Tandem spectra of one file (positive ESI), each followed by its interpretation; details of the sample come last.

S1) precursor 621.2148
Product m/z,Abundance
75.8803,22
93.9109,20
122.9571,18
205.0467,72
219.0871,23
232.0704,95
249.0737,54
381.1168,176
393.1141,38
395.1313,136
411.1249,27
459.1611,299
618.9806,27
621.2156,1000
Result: Composition C28H38NaO14+; not identified further. A better scan would help confirm this. Confidence 0.97. Retention 4.3 min.
Peak assignments: 219.0871 = C9H15O6+; 232.0704 = C11H13NaO4+•; 249.0737 = C11H14NaO5+; 381.1168 = C16H22NaO9+; 395.1313 = C17H24NaO9+; 621.2156 = C28H38NaO14+ (precursor)

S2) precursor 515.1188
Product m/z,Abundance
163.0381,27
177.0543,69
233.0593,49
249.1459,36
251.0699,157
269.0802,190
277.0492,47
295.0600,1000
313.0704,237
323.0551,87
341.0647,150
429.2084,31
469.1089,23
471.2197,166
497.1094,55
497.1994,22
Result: Likely formula C25H22O12 ([M+H]+, ion C25H23O12+). A better scan would help confirm this. Confidence 0.74. Retention 4.4 min.
Peak assignments: 295.0600 = C17H11O5+; 313.0704 = C17H13O6+; 323.0551 = C18H11O6+ (C7H12O6 lost); 497.1094 = C25H21O11+ (H2O lost)

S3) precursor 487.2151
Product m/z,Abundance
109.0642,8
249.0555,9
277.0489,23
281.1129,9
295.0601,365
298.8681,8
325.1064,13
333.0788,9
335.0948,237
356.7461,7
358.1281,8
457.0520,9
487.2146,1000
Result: Ion formula probably C21H36NaO11+. A better scan would help confirm this. Retention 4.4 min.

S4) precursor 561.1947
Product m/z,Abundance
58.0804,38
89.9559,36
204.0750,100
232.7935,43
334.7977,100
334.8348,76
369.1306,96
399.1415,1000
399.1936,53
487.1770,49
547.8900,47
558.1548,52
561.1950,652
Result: Likely formula C26H34O12 ([M+Na]+, ion C26H34NaO12+). A better scan would help confirm this. Confidence 0.91. Retention 4.3 min.
Peak assignments: 369.1306 = C19H22NaO6+ (C7H12O6 lost); 399.1415 = C20H24NaO7+ (C6H10O5 lost); 561.1950 = C26H34NaO12+ (precursor)

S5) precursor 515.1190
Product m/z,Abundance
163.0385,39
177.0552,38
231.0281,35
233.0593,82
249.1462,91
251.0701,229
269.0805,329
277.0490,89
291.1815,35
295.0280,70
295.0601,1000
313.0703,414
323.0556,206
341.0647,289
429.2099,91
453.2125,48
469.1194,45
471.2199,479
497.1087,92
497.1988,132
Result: Likely formula C25H22O12 ([M+H]+, ion C25H23O12+). A better scan would help confirm this. Confidence 0.74. Retention 4.5 min.
Peak assignments: 251.0701 = C16H11O3+; 269.0805 = C16H13O4+; 295.0601 = C17H11O5+; 313.0703 = C17H13O6+; 323.0556 = C18H11O6+ (C7H12O6 lost); 497.1087 = C25H21O11+ (H2O lost)

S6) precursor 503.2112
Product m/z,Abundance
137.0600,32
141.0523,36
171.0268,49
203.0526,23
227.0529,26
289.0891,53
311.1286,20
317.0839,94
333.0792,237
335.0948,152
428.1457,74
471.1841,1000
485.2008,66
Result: Likely formula C21H36O12 ([M+Na]+, ion C21H36NaO12+). A better scan would help confirm this. Confidence 0.88. Retention 4.3 min.
Peak assignments: 171.0268 = C5H8NaO5+; 333.0792 = C11H18NaO10+ (C10H18O2 lost); 335.0948 = C11H20NaO10+ (C10H16O2 lost); 471.1841 = C20H32NaO11+ (CH4O lost); 485.2008 = C21H34NaO11+ (H2O lost)

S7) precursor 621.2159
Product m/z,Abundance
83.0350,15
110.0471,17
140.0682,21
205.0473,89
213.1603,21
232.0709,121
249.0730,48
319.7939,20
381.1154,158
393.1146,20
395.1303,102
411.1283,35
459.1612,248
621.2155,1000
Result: Composition C28H38NaO14+; not identified further. A better scan would help confirm this. Confidence 0.93. Retention 4.2 min.
Peak assignments: 205.0473 = C9H10NaO4+; 232.0709 = C11H13NaO4+•; 381.1154 = C16H22NaO9+; 621.2155 = C28H38NaO14+ (precursor)

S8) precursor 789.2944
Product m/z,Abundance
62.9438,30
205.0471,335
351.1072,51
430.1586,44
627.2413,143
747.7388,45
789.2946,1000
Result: Ion formula probably C37H50NaO17+. Confidence 0.56. Retention 4.3 min.
Peak assignments: 205.0471 = C9H10NaO4+; 430.1586 = C30H22O3+•; 627.2413 = C31H40NaO12+ (C6H10O5 lost); 789.2946 = C37H50NaO17+ (precursor)

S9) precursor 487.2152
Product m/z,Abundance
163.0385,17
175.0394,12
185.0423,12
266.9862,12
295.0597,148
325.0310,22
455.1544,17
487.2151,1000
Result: Composition C21H36NaO11+; not identified further. A better scan would help confirm this. Retention 4.6 min.

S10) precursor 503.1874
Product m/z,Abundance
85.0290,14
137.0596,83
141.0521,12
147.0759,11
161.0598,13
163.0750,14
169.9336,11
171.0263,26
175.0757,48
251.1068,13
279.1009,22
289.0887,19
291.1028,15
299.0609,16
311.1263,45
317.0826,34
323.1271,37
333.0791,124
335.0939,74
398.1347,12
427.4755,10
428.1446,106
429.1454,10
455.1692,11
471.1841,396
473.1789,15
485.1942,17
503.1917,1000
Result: Ion formula probably C24H32NaO10+. A better scan would help confirm this. Retention 4.2 min.

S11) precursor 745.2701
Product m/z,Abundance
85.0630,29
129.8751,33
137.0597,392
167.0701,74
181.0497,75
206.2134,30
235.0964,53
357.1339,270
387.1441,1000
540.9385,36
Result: Formula candidates: C37H45O16+ (80% of fragment height). Top candidate: [M+H]+ of C37H44O16. Assuming C37H45O16+: fragments: 387.1441 C21H23O7+, 357.1339 C20H21O6+, 235.0964 C13H15O4+, 181.0497 C9H9O4+, 167.0701 C9H11O3+, 137.0597 C8H9O2+. Retention 4.6 min.

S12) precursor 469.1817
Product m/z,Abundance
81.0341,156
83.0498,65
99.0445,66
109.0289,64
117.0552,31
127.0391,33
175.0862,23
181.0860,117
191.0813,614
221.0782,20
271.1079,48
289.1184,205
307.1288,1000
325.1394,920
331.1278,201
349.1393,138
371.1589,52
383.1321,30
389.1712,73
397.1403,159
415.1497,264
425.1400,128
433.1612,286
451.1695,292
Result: Ion formula probably C21H29N2O10+. Confidence 0.85. Retention 4.4 min.
Peak assignments: 81.0341 = C5H5O+; 83.0498 = C5H7O+; 99.0445 = C5H7O2+; 109.0289 = C6H5O2+; 181.0860 = C10H13O3+; 191.0813 = C10H11N2O2+; 271.1079 = C15H15N2O3+ (C6H14O7 lost); 289.1184 = C15H17N2O4+ (C6H12O6 lost); 307.1288 = C15H19N2O5+ (C6H10O5 lost); 325.1394 = C15H21N2O6+ (C6H8O4 lost); 331.1278 = C14H21NO8+•; 349.1393 = C17H21N2O6+ (C4H8O4 lost); 389.1712 = C20H25N2O6+ (CH4O4 lost); 397.1403 = C21H21N2O6+ (H8O4 lost); 433.1612 = C21H25N2O8+ (2 H2O lost)

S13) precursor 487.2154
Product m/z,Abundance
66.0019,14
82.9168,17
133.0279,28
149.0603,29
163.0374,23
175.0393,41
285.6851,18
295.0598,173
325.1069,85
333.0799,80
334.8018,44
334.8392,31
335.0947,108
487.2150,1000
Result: Ion formula probably C21H36NaO11+. Retention 4.2 min.

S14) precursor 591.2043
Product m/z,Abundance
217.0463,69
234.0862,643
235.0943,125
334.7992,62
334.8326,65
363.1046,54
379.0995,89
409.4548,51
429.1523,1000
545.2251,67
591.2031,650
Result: Neutral losses: C6H10O5 to 429.1523. Formula candidates: C24H35N2O15+ (75% of fragment height). Retention 4.4 min.

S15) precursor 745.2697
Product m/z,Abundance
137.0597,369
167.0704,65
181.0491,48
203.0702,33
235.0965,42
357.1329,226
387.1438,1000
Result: Ion formula probably C32H48NaO18+. The selected precursor is its M+2 isotope peak. Confidence 0.51. Retention 4.6 min.

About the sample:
Sample origin: Chrysanthemum
Instrument: Orbitrap Fusion
Setting: botanical garden, adult live plants
Material: leaf
Data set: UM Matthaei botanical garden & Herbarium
Keywords: Plant peptides
Accession: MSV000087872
